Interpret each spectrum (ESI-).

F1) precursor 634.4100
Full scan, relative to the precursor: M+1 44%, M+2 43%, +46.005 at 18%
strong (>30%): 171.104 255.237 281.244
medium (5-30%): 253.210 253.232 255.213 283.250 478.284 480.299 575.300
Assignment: Ion formula probably C32H61NO9P-. RT = 2.4 min

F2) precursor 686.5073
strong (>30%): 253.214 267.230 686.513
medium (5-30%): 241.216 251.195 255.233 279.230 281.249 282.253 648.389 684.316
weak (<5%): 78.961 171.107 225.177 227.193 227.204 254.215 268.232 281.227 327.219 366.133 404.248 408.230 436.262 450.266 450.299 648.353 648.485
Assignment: Peaks explained: 281.249 C18H33O2-, 255.233 C16H31O2-, 241.216 C15H29O2-. Ion formula probably C38H73NO7P-. RT = 2.4 min

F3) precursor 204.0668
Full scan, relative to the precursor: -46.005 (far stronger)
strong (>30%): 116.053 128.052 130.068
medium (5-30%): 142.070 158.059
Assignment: The ion is C11H10NO3-. A better scan would help confirm this. Some main peaks are unassigned, so the spectrum may be mixed. RT = 2.5 min

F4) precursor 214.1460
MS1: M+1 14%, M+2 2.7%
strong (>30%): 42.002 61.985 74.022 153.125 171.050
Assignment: Ion formula probably C11H20NO3-. A better scan would help confirm this. Some main peaks are unassigned, so the spectrum may be mixed. RT = 2.5 min

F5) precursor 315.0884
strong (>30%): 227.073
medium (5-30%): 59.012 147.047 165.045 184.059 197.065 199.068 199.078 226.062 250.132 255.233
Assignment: Ion formula probably C17H15O6-. A better scan would help confirm this. RT = 2.5 min

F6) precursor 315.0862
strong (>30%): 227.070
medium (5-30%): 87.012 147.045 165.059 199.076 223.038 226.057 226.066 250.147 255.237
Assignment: Ion formula probably C17H15O6-. A better scan would help confirm this. RT = 2.5 min

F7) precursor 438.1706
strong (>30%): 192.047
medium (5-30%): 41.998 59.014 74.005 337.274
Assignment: Fragments with one fitting formula: 59.014 C2H3O2-. Formula candidates: C25H25FNO5-, score 0.15. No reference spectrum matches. The spectrum may be mixed. RT = 2.5 min

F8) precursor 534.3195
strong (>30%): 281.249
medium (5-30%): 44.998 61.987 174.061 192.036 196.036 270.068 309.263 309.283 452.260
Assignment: Peaks explained: 281.249 C18H33O2-, 196.036 C5H11NO5P-, 44.998 CHO2-. Ion formula probably C26H49NO8P-. RT = 2.5 min

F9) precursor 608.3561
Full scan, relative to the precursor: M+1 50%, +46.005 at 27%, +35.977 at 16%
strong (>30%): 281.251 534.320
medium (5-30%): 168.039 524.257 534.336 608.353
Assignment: Ion formula probably C29H55NO10P-. A better scan would help confirm this. RT = 2.5 min

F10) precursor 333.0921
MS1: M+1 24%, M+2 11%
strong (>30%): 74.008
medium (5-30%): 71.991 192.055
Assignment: Assigned ions: 74.008 C2H4NS-, 71.991 C2H2NS-. [M-H]- of C16H18N2O4S; probably Penicillin G, CC1(C)SC2C(NC(=O)Cc3ccccc3)C(=O)N2C1C(=O)O or a near isomer. RT = 2.5 min.
Structure candidates for C16H18N2O4S [M-H]-, most likely first: Penicillin G, CC1(C)SC2C(NC(=O)Cc3ccccc3)C(=O)N2C1C(=O)O: 0.86; not listed: 0.14

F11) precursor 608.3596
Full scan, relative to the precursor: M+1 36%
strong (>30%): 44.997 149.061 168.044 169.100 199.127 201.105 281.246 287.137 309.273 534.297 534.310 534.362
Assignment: Neutral losses: C2H2O3 to 534.362. Ion formula probably C29H55NO10P-. A better scan would help confirm this. RT = 2.6 min

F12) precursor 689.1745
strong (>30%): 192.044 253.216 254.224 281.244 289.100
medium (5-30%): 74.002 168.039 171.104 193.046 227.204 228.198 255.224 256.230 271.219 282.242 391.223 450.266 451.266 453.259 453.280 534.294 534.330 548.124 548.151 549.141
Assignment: Ion formula probably C32H34N4NaO8S2-. Another ion of the same compound would help confirm this. The spectrum may be mixed. RT = 2.6 min

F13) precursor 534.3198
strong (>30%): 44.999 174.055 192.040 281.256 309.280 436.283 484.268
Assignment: The ion is C26H49NO8P-. A better scan would help confirm this. RT = 2.6 min

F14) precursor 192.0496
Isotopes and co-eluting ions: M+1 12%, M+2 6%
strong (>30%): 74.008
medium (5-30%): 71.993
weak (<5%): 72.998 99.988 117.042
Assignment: Likely formula C10H11NOS ([M-H]-, ion C10H10NOS-). A better scan would help confirm this. RT = 2.6 min.
Structure candidates for C10H11NOS [M-H]-, most likely first: N-ethanethioyl-2-phenylacetamide, CC(=S)NC(=O)Cc1ccccc1: 0.18; O=C(Cc1ccccc1)NC=CS (in silico): 0.09; not listed: 0.73

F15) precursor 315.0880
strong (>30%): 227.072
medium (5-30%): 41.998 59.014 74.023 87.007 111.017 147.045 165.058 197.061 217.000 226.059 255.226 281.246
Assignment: Ion formula probably C17H15O6-. A better scan would help confirm this. RT = 2.6 min

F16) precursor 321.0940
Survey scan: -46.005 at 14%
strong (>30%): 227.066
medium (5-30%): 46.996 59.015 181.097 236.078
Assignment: The ion is C12H21N2O4S2-. Likely class: Carboxylic acids and derivatives. A better scan would help confirm this. RT = 2.6 min

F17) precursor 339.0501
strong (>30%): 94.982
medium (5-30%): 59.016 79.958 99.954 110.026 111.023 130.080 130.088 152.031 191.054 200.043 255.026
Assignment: Reads as inorganic or metal-containing ion. A better scan would help confirm this. RT = 2.6 min

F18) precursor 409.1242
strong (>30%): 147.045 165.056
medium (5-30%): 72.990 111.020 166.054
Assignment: Formula: undetermined. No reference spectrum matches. RT = 2.6 min

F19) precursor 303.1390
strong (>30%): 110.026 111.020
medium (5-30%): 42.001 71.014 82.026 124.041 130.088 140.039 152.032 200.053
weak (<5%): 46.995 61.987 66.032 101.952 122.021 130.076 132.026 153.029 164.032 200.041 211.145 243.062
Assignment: Fragments with one fitting formula: 110.026 C5H4NO2-, 71.014 C3H3O2-. Formula: undetermined. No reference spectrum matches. The spectrum may be mixed. RT = 2.6 min

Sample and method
Species: Homo sapiens
Acquired on: ABI Sciex 6600 TripleTOF
Study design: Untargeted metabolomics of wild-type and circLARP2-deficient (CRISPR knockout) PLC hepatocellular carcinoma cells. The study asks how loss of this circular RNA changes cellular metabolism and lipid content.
Material: Cultured cells
Genotype: wild type
Strain: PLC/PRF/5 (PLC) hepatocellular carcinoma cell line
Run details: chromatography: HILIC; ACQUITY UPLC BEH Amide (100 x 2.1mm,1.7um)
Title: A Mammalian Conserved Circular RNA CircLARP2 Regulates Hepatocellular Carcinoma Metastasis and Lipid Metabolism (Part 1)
